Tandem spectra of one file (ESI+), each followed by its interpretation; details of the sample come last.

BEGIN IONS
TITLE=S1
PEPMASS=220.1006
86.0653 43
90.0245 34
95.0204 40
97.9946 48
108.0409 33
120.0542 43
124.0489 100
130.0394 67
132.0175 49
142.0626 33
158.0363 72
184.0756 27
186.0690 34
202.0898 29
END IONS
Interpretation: Precursor loses H2O to 202.0898. Elutes at 35 s.

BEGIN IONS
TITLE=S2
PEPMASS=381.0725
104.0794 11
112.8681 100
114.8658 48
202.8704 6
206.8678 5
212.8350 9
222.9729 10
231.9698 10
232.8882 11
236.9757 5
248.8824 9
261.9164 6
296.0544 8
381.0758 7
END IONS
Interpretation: Likely inorganic or metal-containing ion. Confidence 0.80. Elutes at 18 s.

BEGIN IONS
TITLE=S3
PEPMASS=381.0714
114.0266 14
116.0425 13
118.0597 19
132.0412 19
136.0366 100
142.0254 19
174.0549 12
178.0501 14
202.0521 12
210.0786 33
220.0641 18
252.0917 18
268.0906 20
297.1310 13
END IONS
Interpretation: Likely inorganic or metal-containing ion. This scan alone may not settle the call. Confidence 0.76. Elutes at 23 s.

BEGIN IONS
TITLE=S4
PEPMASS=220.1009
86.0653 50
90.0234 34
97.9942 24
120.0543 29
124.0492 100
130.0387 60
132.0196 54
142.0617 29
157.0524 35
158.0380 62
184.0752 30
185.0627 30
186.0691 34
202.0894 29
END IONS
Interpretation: Precursor loses H2O to 202.0894, H2O + NH3 to 185.0627. Elutes at 32 s.

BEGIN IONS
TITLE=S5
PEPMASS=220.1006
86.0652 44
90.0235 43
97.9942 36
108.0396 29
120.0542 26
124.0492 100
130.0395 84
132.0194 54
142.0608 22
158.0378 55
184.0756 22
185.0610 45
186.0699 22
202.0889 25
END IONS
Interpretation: Precursor loses H2O to 202.0889. Elutes at 30 s.

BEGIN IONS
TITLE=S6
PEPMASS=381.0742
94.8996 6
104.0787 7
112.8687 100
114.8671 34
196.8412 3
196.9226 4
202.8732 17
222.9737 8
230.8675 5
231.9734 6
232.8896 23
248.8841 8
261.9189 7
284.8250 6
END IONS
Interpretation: Likely inorganic or metal-containing ion. Confidence 0.80. Elutes at 16 s.

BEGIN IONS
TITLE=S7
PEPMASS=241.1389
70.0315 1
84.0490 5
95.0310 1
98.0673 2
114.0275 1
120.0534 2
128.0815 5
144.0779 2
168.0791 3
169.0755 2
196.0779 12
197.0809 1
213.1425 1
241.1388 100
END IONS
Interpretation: Precursor loses CO to 213.1425. Low-mass fragments fit 128.0815 C5H10N3O+. Elutes at 28 s.

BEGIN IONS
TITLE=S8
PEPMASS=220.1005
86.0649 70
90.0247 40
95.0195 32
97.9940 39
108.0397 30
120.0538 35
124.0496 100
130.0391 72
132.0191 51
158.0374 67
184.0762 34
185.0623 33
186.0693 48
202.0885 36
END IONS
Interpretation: Precursor loses H2O to 202.0885, H2O + NH3 to 185.0623. Elutes at 33 s.

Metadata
Organism or sample type: Amanita constricta
Acquired on: impact HD
Study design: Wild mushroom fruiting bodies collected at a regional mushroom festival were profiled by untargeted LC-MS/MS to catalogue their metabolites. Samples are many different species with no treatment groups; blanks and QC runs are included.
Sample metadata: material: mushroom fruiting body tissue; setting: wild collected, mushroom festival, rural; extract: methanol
Project: Mount Pisgah Mushrooms 2019 Samples
Keywords: Mushrooms, Mount Pisgah
